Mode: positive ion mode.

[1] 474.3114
57.0707:0.17 <C4H9+>;
71.0860:0.18 <C5H11+>;
85.1018:0.14 <C6H13+>;
87.0439:0.02;
89.0602:0.98 <C4H9O2+>;
107.0707:0.08 <C4H11O3+>;
133.0864:0.39 <C6H13O3+>;
151.0973:0.08 <C6H15O4+>;
177.1129:0.10 <C8H17O4+>;
195.1240:0.39 <C8H19O5+>;
271.2655:0.03;
311.2932:0.02;
329.7594:0.02;
339.1600:0.04;
353.0883:0.02;
377.3280:1.00 <C21H45O5+>;
378.3312:0.10;
447.3549:0.02
-> [M+NH4]+ of C21H44O8S; a weak lead is CCCCCCCCCCCCCOCCOCCOCCOCCOS(=O)(=O)O or something close to it. Class: Organic sulfuric acids and derivatives. (p = 0.62). RT 3.3 min.
Possible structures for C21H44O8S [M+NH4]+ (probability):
- CCCCCCCCCCCCCOCCOCCOCCOCCOS(=O)(=O)O 62%
- something else 38%

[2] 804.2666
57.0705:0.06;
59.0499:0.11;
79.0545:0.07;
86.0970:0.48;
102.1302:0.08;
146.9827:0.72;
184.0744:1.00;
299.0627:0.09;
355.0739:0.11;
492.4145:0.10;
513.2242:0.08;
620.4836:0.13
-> By mass alone: 86.0970 C5H12N+, 79.0545 C6H7+, 59.0499 C3H7O+, 57.0705 C4H9+. No formula scored well. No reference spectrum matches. RT 3.1 min.

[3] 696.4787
57.0707:0.40 <C4H9+>;
59.0500:0.06 <C3H7O+>;
89.0604:0.27;
95.0858:0.07 <C7H11+>;
133.0868:0.06;
327.0795:0.28 <C18H16O4P+>;
381.1274:0.11 <C22H22O4P+>;
383.1439:0.58 <C22H24O4P+>;
437.1899:0.31;
439.2062:0.74 <C26H32O4P+>;
455.2015:0.29 <C26H32O5P+>;
493.2525:0.40;
494.2525:0.07;
495.2685:0.33 <C30H40O4P+>;
511.2626:1.00 <C30H40O5P+>;
512.2648:0.12;
549.3187:0.11;
551.3363:0.09;
567.3254:0.74 <C34H48O5P+>;
605.3748:0.07;
623.3903:0.77 <C38H56O5P+>;
679.4507:0.63 <C42H64O5P+>
-> Tentative composition C42H67NO5P+. (p = 0.62). RT 3.3 min.

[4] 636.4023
57.0706:0.25 <C4H9+>;
71.0862:0.24 <C5H11+>;
73.0655:0.06 <C4H9O+>;
85.1018:0.17 <C6H13+>;
87.0446:0.03;
89.0602:1.00 <C4H9O2+>;
113.1332:0.03;
117.0920:0.06 <C6H13O2+>;
133.0867:0.49 <C6H13O3+>;
177.1129:0.19 <C8H17O4+>;
221.1396:0.03;
250.2554:0.02;
252.2691:0.05 <C17H34N+>;
257.2489:0.05 <C16H33O2+>;
264.2697:0.63 <C18H34N+>;
282.2811:0.05 <C18H36NO+>;
301.2743:0.03;
371.2291:0.06 <C16H35O9+>;
447.3468:0.02;
539.4182:0.21 <C28H59O9+>;
556.4449:0.08;
618.6219:0.03
-> Tentative composition C28H62NO12S+. Class: Organic sulfuric acids and derivatives. (p = 0.82). RT 3.2 min.

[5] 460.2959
57.0706:0.23 <C4H9+>;
71.0862:0.22 <C5H11+>;
73.0654:0.03;
85.1017:0.16 <C6H13+>;
89.0602:0.95 <C4H9O2+>;
90.0636:0.02;
97.1017:0.04;
99.1173:0.03;
107.0710:0.07 <C4H11O3+>;
113.1332:0.02;
133.0866:0.44 <C6H13O3+>;
151.0975:0.07 <C6H15O4+>;
177.1133:0.12 <C8H17O4+>;
195.1237:0.34 <C8H19O5+>;
257.2487:0.04 <C16H33O2+>;
291.0792:0.05;
347.1419:0.05;
363.3124:1.00 <C20H43O5+>;
364.3165:0.10;
403.2057:0.10;
404.2088:0.05;
447.3500:0.03
-> Likely CCCCCCCCCCCCOCCOCCOCCOCCOS(=O)(=O)O or a close isomer (C20H42O8S, [M+NH4]+). Class: Organic sulfuric acids and derivatives. (p = 0.74). RT 3.2 min.
Possible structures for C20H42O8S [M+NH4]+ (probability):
- CCCCCCCCCCCCOCCOCCOCCOCCOS(=O)(=O)O 74%
- something else 26%

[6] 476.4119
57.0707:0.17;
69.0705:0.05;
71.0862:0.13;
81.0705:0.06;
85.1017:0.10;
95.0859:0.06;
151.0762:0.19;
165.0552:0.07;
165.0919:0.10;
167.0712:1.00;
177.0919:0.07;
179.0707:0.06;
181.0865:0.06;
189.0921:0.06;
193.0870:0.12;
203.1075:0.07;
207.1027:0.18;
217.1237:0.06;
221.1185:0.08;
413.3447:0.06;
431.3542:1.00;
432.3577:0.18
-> Precursor loses C2H7N to 431.3542. Candidate ion formulas, none certain: C30H54NO3+ 0.90. The first would be C30H53NO3 as [M+H]+. Under C30H54NO3+: assigned ions: 431.3542 C28H47O3+, 413.3447 C28H45O2+, 221.1185 C13H17O3+, 217.1237 C14H17O2+, 207.1027 C12H15O3+, 203.1075 C13H15O2+, 193.0870 C11H13O3+, 189.0921 C12H13O2+, 181.0865 C10H13O3+, 179.0707 C10H11O3+, 177.0919 C11H13O2+, 167.0712 C9H11O3+, 165.0919 C10H13O2+, 165.0552 C9H9O3+, 151.0762 C9H11O2+, 95.0859 C7H11+, 85.1017 C6H13+, 81.0705 C6H9+, 71.0862 C5H11+, 69.0705 C5H9+, 57.0707 C4H9+. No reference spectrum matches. RT 3.3 min.

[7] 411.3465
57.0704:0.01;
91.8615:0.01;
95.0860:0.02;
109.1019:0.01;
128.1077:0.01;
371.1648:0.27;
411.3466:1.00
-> Composition C23H48NaO4+; not identified further. Another ion of the same compound would help confirm this. RT 3.1 min.

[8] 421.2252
57.0706:0.17 <C4H9+>;
69.0706:0.03;
71.0862:0.20 <C5H11+>;
85.1016:0.15 <C6H13+>;
89.0602:1.00 <C4H9O2+>;
90.0634:0.05;
97.1019:0.03;
107.0709:0.06 <C4H11O3+>;
133.0866:0.24 <C6H13O3+>;
134.0902:0.03;
142.9392:0.04;
151.0973:0.62 <C6H15O4+>;
152.1009:0.05;
235.1910:0.03;
339.1603:0.07;
341.2679:0.94 <C18H38NaO4+>;
342.2711:0.09;
403.3805:0.06;
404.3855:0.04
-> Tentative composition C18H38NaO7S+. (p = 0.68). RT 3.1 min.
Possible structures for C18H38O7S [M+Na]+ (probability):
- 2-[2-(2-dodecoxyethoxy)ethoxy]ethyl hydrogen sulfate, CCCCCCCCCCCCOCCOCCOCCOS(=O)(=O)O 28%
- something else 72%

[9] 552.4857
57.0707:0.25 <C4H9+>;
71.0862:0.27 <C5H11+>;
73.0655:0.07 <C4H9O+>;
83.0862:0.07 <C6H11+>;
85.1017:0.20 <C6H13+>;
87.0447:0.05 <C4H7O2+>;
89.0602:1.00;
97.1017:0.06 <C7H13+>;
99.1175:0.02;
111.1177:0.05 <C8H15+>;
117.0916:0.02;
133.0866:0.55;
177.1130:0.14;
282.2798:0.02;
283.1760:0.11 <C12H27O7+>;
341.3445:0.06;
473.3463:0.25;
535.4542:0.15
-> [M+NH4]+ of C30H62O7; a weak lead is CCCCCCCCCCCCCCCCCCOCCOCCOCCOCCOCCOCCO or something close to it. Class: Organooxygen compounds. (p = 0.66). RT 3.1 min.
Possible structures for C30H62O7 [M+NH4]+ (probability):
- CCCCCCCCCCCCCCCCCCOCCOCCOCCOCCOCCOCCO 66%
- something else 34%

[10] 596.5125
57.0707:0.24 <C4H9+>;
69.0707:0.05 <C5H9+>;
71.0862:0.24 <C5H11+>;
73.0655:0.08 <C4H9O+>;
83.0861:0.05 <C6H11+>;
85.1017:0.18 <C6H13+>;
87.0445:0.03;
89.0602:1.00;
97.1016:0.07 <C7H13+>;
99.1174:0.03;
107.0708:0.03;
111.1175:0.05 <C8H15+>;
117.0917:0.05 <C6H13O2+>;
133.0866:0.49;
177.1131:0.17;
221.1403:0.03;
282.2798:0.05 <C18H36NO+>;
327.2022:0.06 <C14H31O8+>;
341.3445:0.04;
385.3701:0.03;
447.3501:0.04;
579.4822:0.05
-> [M+NH4]+ of C32H66O8; a weak lead is CCCCCCCCCCCCCCCCCCOCCOCCOCCOCCOCCOCCOCCO or something close to it. Class: Organooxygen compounds. (p = 0.51). RT 3.1 min.
Possible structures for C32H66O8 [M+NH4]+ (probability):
- CCCCCCCCCCCCCCCCCCOCCOCCOCCOCCOCCOCCOCCO 51%
- something else 49%

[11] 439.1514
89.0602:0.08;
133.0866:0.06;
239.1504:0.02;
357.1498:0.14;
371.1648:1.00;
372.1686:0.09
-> By mass alone: 133.0866 C6H13O3+, 89.0602 C4H9O2+. No formula scored well. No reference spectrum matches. RT 3.2 min.

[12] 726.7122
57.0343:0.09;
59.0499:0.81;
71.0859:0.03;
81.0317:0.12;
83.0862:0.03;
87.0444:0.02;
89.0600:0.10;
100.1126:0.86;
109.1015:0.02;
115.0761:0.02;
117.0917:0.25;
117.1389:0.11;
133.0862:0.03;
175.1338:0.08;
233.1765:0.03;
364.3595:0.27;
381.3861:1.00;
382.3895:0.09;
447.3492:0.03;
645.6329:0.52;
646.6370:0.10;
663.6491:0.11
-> By mass alone: 117.1389 C6H17N2+, 117.0917 C6H13O2+, 100.1126 C6H14N+, 89.0600 C4H9O2+, 59.0499 C3H7O+, 57.0343 C3H5O+. No formula scored well. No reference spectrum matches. RT 3.1 min.

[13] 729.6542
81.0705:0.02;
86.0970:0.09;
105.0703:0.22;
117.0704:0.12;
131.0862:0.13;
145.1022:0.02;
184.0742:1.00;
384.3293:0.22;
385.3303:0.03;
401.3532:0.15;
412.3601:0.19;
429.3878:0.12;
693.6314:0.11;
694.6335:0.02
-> Precursor loses 2 H2O to 693.6314. By mass alone: 131.0862 C10H11+, 117.0704 C9H9+, 105.0703 C8H9+, 86.0970 C5H12N+. No formula scored well. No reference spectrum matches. RT 3.2 min.

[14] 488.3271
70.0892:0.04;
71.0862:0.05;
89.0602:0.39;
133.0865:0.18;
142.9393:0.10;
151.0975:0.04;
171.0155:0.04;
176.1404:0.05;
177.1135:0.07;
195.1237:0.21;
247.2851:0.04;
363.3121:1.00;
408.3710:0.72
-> Precursor loses SO3 to 408.3710. By mass alone: 133.0865 C6H13O3+, 89.0602 C4H9O2+. Commonly read as 133.0865 (polyethylene glycol unit), 89.0602 (polyethylene glycol unit), though other structures fit. No formula scored well. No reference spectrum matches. RT 3.2 min.

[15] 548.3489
57.0707:0.23 <C4H9+>;
69.0704:0.03;
71.0862:0.21 <C5H11+>;
73.0655:0.07 <C4H9O+>;
85.1018:0.16 <C6H13+>;
89.0602:1.00 <C4H9O2+>;
97.1017:0.04;
113.1330:0.03;
117.0915:0.03;
133.0866:0.50 <C6H13O3+>;
177.1131:0.16 <C8H17O4+>;
257.2492:0.09 <C16H33O2+>;
283.1764:0.11 <C12H27O7+>;
301.2751:0.04 <C18H37O3+>;
371.1655:0.05;
407.3405:0.03;
451.3654:0.59 <C24H51O7+>;
452.3643:0.07;
468.3928:0.06
-> [M+NH4]+ of C24H50O10S; a weak lead is CCCCCCCCCCCCOCCOCCOCCOCCOCCOCCOS(=O)(=O)O or something close to it. Class: Organic sulfuric acids and derivatives. (p = 0.59). RT 3.2 min.
Possible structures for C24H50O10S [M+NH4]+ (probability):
- CCCCCCCCCCCCOCCOCCOCCOCCOCCOCCOS(=O)(=O)O 59%
- something else 41%

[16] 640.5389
57.0706:0.22 <C4H9+>;
69.0706:0.05 <C5H9+>;
71.0862:0.23 <C5H11+>;
73.0655:0.08 <C4H9O+>;
83.0860:0.05 <C6H11+>;
85.1017:0.18 <C6H13+>;
87.0445:0.06 <C4H7O2+>;
89.0602:1.00;
97.1017:0.09 <C7H13+>;
99.1174:0.03;
111.1175:0.03;
117.0914:0.05 <C6H13O2+>;
131.0710:0.02;
133.0866:0.52;
177.1131:0.16;
221.1393:0.03;
341.3427:0.04 <C22H45O2+>;
371.2312:0.03;
447.3500:0.03;
623.5108:0.03
-> [M+NH4]+ of C34H70O9; a weak lead is CCCCCCCCCCCCCCCCCCOCCOCCOCCOCCOCCOCCOCCOCCO or something close to it. Class: Organooxygen compounds. (p = 0.62). RT 3.1 min.
Possible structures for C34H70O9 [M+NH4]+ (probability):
- CCCCCCCCCCCCCCCCCCOCCOCCOCCOCCOCCOCCOCCOCCO 62%
- something else 38%

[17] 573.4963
57.0708:0.01 <C4H9+>;
69.0709:0.01 <C5H9+>;
79.9355:0.01;
81.0704:0.02 <C6H9+>;
115.0162:0.01;
126.9571:0.01;
127.0737:0.01 <C5H12NaO2+>;
127.1474:0.01;
278.2495:0.02 <C18H32NO+>;
281.2964:0.02 <C18H37N2+>;
282.2798:0.11 <C18H36NO+>;
318.2623:0.03;
472.0272:0.01;
482.7130:0.02;
573.4997:1.00 <C34H66N2NaO3+ precursor>
-> Tentative composition C34H66N2NaO3+. Another ion of the same compound would help confirm this. (p = 0.77). RT 3.2 min.

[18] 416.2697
57.0707:0.18 <C4H9+>;
71.0861:0.19 <C5H11+>;
85.1017:0.16 <C6H13+>;
89.0602:1.00 <C4H9O2+>;
107.0709:0.05 <C4H11O3+>;
132.1027:0.04;
133.0865:0.33 <C6H13O3+>;
151.0973:0.82 <C6H15O4+>;
257.2491:0.04 <C16H33O2+>;
311.2948:0.05;
319.2858:0.81 <C18H39O4+>;
320.2882:0.08
-> [M+NH4]+ of C18H38O7S; a weak lead is 2-[2-(2-dodecoxyethoxy)ethoxy]ethyl hydrogen sulfate, CCCCCCCCCCCCOCCOCCOCCOS(=O)(=O)O or something close to it. Class: Organic sulfuric acids and derivatives. (p = 0.70). RT 3.1 min.
Possible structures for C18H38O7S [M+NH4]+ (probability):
- 2-[2-(2-dodecoxyethoxy)ethoxy]ethyl hydrogen sulfate, CCCCCCCCCCCCOCCOCCOCCOS(=O)(=O)O 70%
- something else 30%

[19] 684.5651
57.0706:0.25 <C4H9+>;
69.0707:0.05 <C5H9+>;
71.0862:0.24 <C5H11+>;
73.0653:0.04 <C4H9O+>;
83.0862:0.04;
85.1017:0.18 <C6H13+>;
87.0444:0.03;
89.0602:1.00;
91.0579:0.10;
95.0857:0.03;
97.1016:0.07 <C7H13+>;
109.1019:0.03;
111.1174:0.03;
117.0918:0.09 <C6H13O2+>;
131.0710:0.03;
133.0865:0.56;
167.0562:0.03;
177.1128:0.16;
239.0950:0.03;
283.1742:0.03;
359.0316:0.07;
494.3116:0.02
-> [M+NH4]+ of C36H74O10; a weak lead is CCCCCCCCCCCCCCCCCCOCCOCCOCCOCCOCCOCCOCCOCCOCCO or something close to it. Class: Organooxygen compounds. (p = 0.54). RT 3.1 min.
Possible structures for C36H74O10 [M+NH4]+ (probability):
- CCCCCCCCCCCCCCCCCCOCCOCCOCCOCCOCCOCCOCCOCCOCCO 54%
- something else 46%

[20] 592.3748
57.0706:0.24 <C4H9+>;
59.0500:0.05 <C3H7O+>;
71.0862:0.20 <C5H11+>;
73.0654:0.05 <C4H9O+>;
85.1017:0.19 <C6H13+>;
87.0446:0.03;
89.0602:1.00 <C4H9O2+>;
97.1019:0.04 <C7H13+>;
99.1171:0.04 <C7H15+>;
117.0915:0.06 <C6H13O2+>;
133.0866:0.53 <C6H13O3+>;
177.1131:0.16 <C8H17O4+>;
221.1397:0.03;
257.2488:0.08 <C16H33O2+>;
301.2748:0.05 <C18H37O3+>;
327.2025:0.09 <C14H31O8+>;
495.3919:0.38 <C26H55O8+>;
496.4013:0.04;
512.4196:0.13
-> [M+NH4]+ of C26H54O11S; a weak lead is CCCCCCCCCCCCOCCOCCOCCOCCOCCOCCOCCOS(=O)(=O)O or something close to it. Class: Organic sulfuric acids and derivatives. (p = 0.56). RT 3.2 min.
Possible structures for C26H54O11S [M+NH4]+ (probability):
- CCCCCCCCCCCCOCCOCCOCCOCCOCCOCCOCCOS(=O)(=O)O 56%
- something else 44%

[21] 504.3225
57.0706:0.22 <C4H9+>;
71.0862:0.23 <C5H11+>;
73.0653:0.03;
85.1017:0.17 <C6H13+>;
89.0602:1.00 <C4H9O2+>;
90.0636:0.02;
97.1016:0.03;
99.1174:0.04;
107.0709:0.03;
113.1332:0.03;
133.0866:0.63 <C6H13O3+>;
151.0970:0.04 <C6H15O4+>;
177.1129:0.11 <C8H17O4+>;
195.1239:0.03;
239.1503:0.21 <C10H23O6+>;
257.2494:0.07 <C16H33O2+>;
301.2741:0.03;
363.3122:0.03;
403.2065:0.02;
407.3389:0.88 <C22H47O6+>;
408.3410:0.09;
447.3503:0.03
-> Likely C12-alkyl-5-ethoxy-sulfate, CCCCCCCCCCCCOCCOCCOCCOCCOCCOS(=O)(=O)O or a close isomer (C22H46O9S, [M+NH4]+). Class: Organic sulfuric acids and derivatives. (p = 0.73). RT 3.2 min.
Possible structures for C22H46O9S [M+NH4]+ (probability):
- C12-alkyl-5-ethoxy-sulfate, CCCCCCCCCCCCOCCOCCOCCOCCOCCOS(=O)(=O)O 73%
- something else 27%

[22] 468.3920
57.0706:0.33 <C4H9+>;
58.9432:0.03;
71.0862:0.26 <C5H11+>;
73.0655:0.03;
81.0709:0.04;
83.9113:0.03;
85.1018:0.23 <C6H13+>;
87.8751:0.04;
89.0601:1.00;
97.1017:0.04;
109.1020:0.04;
133.0864:0.48;
177.1133:0.19;
198.1820:0.04;
257.2499:0.04 <C16H33O2+>;
283.1766:0.16 <C12H27O7+>;
285.2908:0.04;
292.8297:0.04;
307.9355:0.04;
385.1805:0.04;
451.3644:0.29 <C24H51O7+>
-> [M+NH4]+ of C24H50O7; a weak lead is Hexaethylene glycol monododecyl ether, CCCCCCCCCCCCOCCOCCOCCOCCOCCOCCO or something close to it. Class: Organooxygen compounds. (p = 0.53). RT 3.2 min.
Possible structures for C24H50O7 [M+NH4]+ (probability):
- Hexaethylene glycol monododecyl ether, CCCCCCCCCCCCOCCOCCOCCOCCOCCOCCO 34%
- something else 66%
